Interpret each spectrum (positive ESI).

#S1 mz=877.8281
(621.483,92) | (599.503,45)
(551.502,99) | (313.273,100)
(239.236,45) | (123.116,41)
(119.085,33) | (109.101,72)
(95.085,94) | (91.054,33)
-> Tentative composition C55H109N2O5+. Another ion of the same compound would help confirm this. Retention time: 4233 s.
Peak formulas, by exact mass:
- 91.054 = C7H7+
- 95.085 = C7H11+
- 109.101 = C8H13+
- 119.085 = C9H11+
- 123.116 = C9H15+
- 239.236 = C16H31O+
- 313.273 = C19H37O3+
- 551.502 = C35H67O4+

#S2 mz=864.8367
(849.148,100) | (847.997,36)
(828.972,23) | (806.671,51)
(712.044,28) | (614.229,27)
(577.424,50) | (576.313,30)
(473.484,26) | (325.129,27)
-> Tentative composition C55H110NO5+. This scan alone may not settle the call. Retention time: 4280 s.

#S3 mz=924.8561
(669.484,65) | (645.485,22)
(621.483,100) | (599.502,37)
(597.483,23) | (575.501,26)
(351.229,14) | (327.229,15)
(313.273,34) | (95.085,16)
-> Fragments with one fitting formula: 95.085 C7H11+. Retention time: 4182 s.

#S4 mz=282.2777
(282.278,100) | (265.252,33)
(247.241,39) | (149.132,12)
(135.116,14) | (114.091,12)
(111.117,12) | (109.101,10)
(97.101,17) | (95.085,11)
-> Tentatively the lipid FA 18:1 amide (C18H35NO, [M+H]+). Retention time: 4256 s.
Peak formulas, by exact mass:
- 95.085 = C7H11+ loss of C11H25NO
- 97.101 = C7H13+ loss of C11H23NO
- 109.101 = C8H13+ loss of C10H23NO
- 111.117 = C8H15+ loss of C10H21NO
- 114.091 = C6H12NO+ loss of C12H24
- 135.116 = C10H15+ loss of C8H21NO
- 149.132 = C11H17+ loss of C7H19NO
- 247.241 = C18H31+ loss of H2O + NH3
- 265.252 = C18H33O+ loss of NH3
- 282.278 = precursor

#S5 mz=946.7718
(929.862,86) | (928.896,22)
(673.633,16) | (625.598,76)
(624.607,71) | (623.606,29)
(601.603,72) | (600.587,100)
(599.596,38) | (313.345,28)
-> Tentative composition C61H102NO6+. What was isolated is the M+2 isotope of that ion. Retention time: 4167 s.

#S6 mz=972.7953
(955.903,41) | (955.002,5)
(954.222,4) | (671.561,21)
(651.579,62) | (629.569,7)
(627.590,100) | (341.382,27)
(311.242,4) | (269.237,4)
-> Tentative composition C63H106NO6+. Retention time: 4232 s.
Peak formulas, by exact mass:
- 627.590 = C39H79O5+
- 629.569 = C38H77O6+
- 671.561 = C43H75O5+

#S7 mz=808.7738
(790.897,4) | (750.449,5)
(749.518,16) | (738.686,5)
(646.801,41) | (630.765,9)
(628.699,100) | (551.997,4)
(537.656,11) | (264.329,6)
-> Tentative composition C51H102NO5+. This scan alone may not settle the call. Retention time: 4174 s.

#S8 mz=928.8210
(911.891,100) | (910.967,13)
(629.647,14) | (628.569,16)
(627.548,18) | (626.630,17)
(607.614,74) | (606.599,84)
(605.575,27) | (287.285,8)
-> Tentative composition C59H108NO6+. What was isolated is the M+2 isotope of that ion. Retention time: 4285 s.

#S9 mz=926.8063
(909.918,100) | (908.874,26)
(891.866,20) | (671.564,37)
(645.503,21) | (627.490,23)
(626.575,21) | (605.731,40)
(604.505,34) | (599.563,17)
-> Tentative composition C59H106NO6+. What was isolated is the M+2 isotope of that ion. Retention time: 4243 s.

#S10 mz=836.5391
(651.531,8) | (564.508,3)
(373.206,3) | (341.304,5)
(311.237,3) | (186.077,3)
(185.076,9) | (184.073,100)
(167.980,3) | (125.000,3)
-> C46H79NO10P+; most likely C46H78NO10P as [M+H]+. No structure assigned. Likely class: Glycerophospholipids. Retention time: 4214 s.
Peak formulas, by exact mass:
- 184.073 = C5H15NO4P+
- 341.304 = C21H41O3+

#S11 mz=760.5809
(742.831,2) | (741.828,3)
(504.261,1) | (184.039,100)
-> Likely the lipid PC 34:1 (C42H82NO8P, [M+H]+). Retention time: 4168 s.
Peak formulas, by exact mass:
- 184.039 = C11H6NO2+

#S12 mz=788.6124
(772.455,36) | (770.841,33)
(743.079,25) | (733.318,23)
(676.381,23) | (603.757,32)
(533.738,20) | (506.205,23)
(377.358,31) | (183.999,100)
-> Tentative composition C44H87NO8P+. Retention time: 4178 s.

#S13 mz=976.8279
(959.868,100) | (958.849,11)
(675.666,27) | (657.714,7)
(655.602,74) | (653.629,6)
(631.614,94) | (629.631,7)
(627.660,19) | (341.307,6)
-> Ion formula C63H110NO6+; adduct and structure open. Retention time: 4279 s.
Peak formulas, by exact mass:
- 631.614 = C46H79+
- 655.602 = C44H79O3+

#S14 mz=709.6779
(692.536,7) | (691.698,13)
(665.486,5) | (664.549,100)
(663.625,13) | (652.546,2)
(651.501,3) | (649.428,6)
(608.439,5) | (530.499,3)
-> Tentative composition C44H89N2O4+. Another ion of the same compound would help confirm this. Some main peaks are unassigned, so the spectrum may be mixed. Retention time: 4224 s.

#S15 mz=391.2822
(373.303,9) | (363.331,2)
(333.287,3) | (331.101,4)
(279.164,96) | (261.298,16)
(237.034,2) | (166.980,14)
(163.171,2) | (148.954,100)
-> Tentative composition C24H39O4+. This scan alone may not settle the call. Some main peaks are unassigned, so the spectrum may be mixed. Retention time: 4202 s.

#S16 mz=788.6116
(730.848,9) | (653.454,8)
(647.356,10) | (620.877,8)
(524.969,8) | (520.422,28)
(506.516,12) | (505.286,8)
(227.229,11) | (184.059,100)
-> Tentative composition C44H87NO8P+. This scan alone may not settle the call. Retention time: 4248 s.

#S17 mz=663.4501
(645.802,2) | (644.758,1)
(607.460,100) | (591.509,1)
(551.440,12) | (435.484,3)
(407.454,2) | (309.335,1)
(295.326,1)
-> [M+H]+ of C42H63O4P, probably Tris(2,4-di-tert-butylphenyl)phosphate, CC(C)(C)c1ccc(OP(=O)(Oc2ccc(C(C)(C)C)cc2C(C)(C)C)Oc2ccc(C(C)(C)C)cc2C(C)(C)C)c(C(C)(C)C)c1. Likely class: Organic phosphoric acids and derivatives. This scan alone may not settle the call. Retention time: 4216 s.
Structure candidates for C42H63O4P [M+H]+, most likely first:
- 0.80 Tris(2,4-di-tert-butylphenyl)phosphate, CC(C)(C)c1ccc(OP(=O)(Oc2ccc(C(C)(C)C)cc2C(C)(C)C)Oc2ccc(C(C)(C)C)cc2C(C)(C)C)c(C(C)(C)C)c1
- 0.03 tris(3,5-ditert-butylphenyl) phosphate, CC(C)(C)c1cc(OP(=O)(Oc2cc(C(C)(C)C)cc(C(C)(C)C)c2)Oc2cc(C(C)(C)C)cc(C(C)(C)C)c2)cc(C(C)(C)C)c1
- 0.17 not listed

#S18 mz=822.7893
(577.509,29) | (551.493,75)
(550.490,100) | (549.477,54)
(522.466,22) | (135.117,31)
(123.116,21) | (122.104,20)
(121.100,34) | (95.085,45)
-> Tentative composition C52H104NO5+. Retention time: 4203 s.

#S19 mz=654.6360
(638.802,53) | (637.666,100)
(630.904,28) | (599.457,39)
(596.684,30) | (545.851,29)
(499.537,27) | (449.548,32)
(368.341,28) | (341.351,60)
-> Tentative composition C41H84NO4+. This scan alone may not settle the call. Retention time: 4182 s.

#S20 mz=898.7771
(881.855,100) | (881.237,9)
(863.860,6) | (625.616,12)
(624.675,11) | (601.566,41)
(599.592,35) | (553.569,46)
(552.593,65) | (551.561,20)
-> Ion formula C57H104NO6+; adduct and structure open. This scan alone may not settle the call. Retention time: 4213 s.

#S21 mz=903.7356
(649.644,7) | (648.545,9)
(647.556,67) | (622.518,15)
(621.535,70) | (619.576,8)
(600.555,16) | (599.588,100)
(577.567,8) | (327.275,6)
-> Ion formula C57H100NaO6+; adduct and structure open. This scan alone may not settle the call. Retention time: 4245 s.

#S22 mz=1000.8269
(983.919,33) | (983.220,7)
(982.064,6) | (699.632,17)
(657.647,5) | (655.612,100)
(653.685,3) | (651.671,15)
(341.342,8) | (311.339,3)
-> Tentative composition C65H110NO6+. Retention time: 4261 s.
Peak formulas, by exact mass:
- 341.342 = C22H45O2+
- 699.632 = C49H81NO+•

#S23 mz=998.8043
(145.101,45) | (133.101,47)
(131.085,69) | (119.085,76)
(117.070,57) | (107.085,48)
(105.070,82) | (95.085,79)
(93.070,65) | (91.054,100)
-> Tentative composition C65H106NO6+. Retention time: 4209 s.

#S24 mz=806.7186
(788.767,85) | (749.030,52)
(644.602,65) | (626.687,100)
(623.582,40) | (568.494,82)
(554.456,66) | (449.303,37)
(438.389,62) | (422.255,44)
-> Tentative composition C50H96NO6+. Retention time: 4171 s.

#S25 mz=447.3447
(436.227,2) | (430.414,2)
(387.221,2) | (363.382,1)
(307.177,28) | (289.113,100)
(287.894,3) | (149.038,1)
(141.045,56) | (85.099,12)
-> Tentative composition C28H47O4+. This scan alone may not settle the call. Some main peaks are unassigned, so the spectrum may be mixed. Retention time: 4202 s.

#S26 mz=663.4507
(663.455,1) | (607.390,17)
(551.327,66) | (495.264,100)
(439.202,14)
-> [M+H]+ of C42H63O4P, probably Tris(2,4-di-tert-butylphenyl)phosphate, CC(C)(C)c1ccc(OP(=O)(Oc2ccc(C(C)(C)C)cc2C(C)(C)C)Oc2ccc(C(C)(C)C)cc2C(C)(C)C)c(C(C)(C)C)c1. Likely class: Organic phosphoric acids and derivatives. Retention time: 4276 s.
Peak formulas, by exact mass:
- 439.202 = C26H32O4P+
- 495.264 = C30H40O4P+ loss of C12H24
- 551.327 = C34H48O4P+ loss of C8H16
- 607.390 = C38H56O4P+ loss of C4H8
- 663.455 = precursor
Structure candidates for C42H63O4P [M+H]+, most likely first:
- 0.80 Tris(2,4-di-tert-butylphenyl)phosphate, CC(C)(C)c1ccc(OP(=O)(Oc2ccc(C(C)(C)C)cc2C(C)(C)C)Oc2ccc(C(C)(C)C)cc2C(C)(C)C)c(C(C)(C)C)c1
- 0.04 tris(3,5-ditert-butylphenyl) phosphate, CC(C)(C)c1cc(OP(=O)(Oc2cc(C(C)(C)C)cc(C(C)(C)C)c2)Oc2cc(C(C)(C)C)cc(C(C)(C)C)c2)cc(C(C)(C)C)c1
- 0.16 not listed

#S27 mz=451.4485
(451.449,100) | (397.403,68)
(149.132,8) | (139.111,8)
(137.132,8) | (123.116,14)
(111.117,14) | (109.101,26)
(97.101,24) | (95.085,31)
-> Ranked ion formulas (unconfirmed): C30H59O2+, score 0.88. Under C30H59O2+: fragment formulas: 397.403 C26H53O2+, 149.132 C11H17+, 139.111 C9H15O+, 137.132 C10H17+, 123.116 C9H15+, 111.117 C8H15+, 109.101 C8H13+, 97.101 C7H13+, 95.085 C7H11+. Retention time: 4225 s.

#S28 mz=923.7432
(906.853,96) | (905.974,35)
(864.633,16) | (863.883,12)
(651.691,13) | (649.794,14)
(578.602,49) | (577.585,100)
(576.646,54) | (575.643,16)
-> Tentative composition C57H104KO6+. Retention time: 4172 s.

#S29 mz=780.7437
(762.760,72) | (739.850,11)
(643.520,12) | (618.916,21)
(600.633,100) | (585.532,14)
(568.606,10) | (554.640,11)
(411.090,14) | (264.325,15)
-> Tentative composition C49H98NO5+. This scan alone may not settle the call. Retention time: 4177 s.

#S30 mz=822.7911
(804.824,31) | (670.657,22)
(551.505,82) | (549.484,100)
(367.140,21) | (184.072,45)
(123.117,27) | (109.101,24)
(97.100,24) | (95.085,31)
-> Fragments with one fitting formula: 123.117 C9H15+, 109.101 C8H13+, 97.100 C7H13+, 95.085 C7H11+. Retention time: 4264 s.

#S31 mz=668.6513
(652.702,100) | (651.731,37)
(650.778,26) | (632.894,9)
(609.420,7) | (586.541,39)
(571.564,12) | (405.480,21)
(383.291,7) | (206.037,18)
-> Tentative composition C42H86NO4+. This scan alone may not settle the call. Some main peaks are unassigned, so the spectrum may be mixed. Retention time: 4213 s.

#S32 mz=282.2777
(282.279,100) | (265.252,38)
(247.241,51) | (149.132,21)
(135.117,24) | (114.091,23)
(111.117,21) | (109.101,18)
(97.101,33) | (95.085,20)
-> Tentatively the lipid FA 18:1 amide (C18H35NO, [M+H]+). Retention time: 4189 s.
Peak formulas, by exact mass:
- 95.085 = C7H11+ loss of C11H25NO
- 97.101 = C7H13+ loss of C11H23NO
- 109.101 = C8H13+ loss of C10H23NO
- 111.117 = C8H15+ loss of C10H21NO
- 114.091 = C6H12NO+ loss of C12H24
- 135.117 = C10H15+ loss of C8H21NO
- 149.132 = C11H17+ loss of C7H19NO
- 247.241 = C18H31+ loss of H2O + NH3
- 265.252 = C18H33O+ loss of NH3
- 282.279 = precursor

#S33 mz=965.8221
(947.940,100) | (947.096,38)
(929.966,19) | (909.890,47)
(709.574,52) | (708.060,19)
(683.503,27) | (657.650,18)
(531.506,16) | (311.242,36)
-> Tentative composition C61H109N2O6+. Another ion of the same compound would help confirm this. Retention time: 4271 s.

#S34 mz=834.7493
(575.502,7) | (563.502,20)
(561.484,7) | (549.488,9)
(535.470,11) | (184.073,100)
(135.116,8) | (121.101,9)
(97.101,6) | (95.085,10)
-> Fragments with one fitting formula: 135.116 C10H15+, 121.101 C9H13+, 97.101 C7H13+, 95.085 C7H11+. Retention time: 4225 s.

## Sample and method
Sample origin: Mus musculus
MS platform: LTQ Orbitrap Velos
Preparation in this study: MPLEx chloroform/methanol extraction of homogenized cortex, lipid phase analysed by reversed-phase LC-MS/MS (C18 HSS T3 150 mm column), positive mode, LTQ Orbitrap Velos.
Sample metadata: strain: C57BL/6J; treatment: mock (PBS); material: brain cortex; extract: MPLEx chloroform/methanol, lipid phase; time: 4 days; method: LC-MS/MS lipidomics, positive mode, C18 150 mm
Study: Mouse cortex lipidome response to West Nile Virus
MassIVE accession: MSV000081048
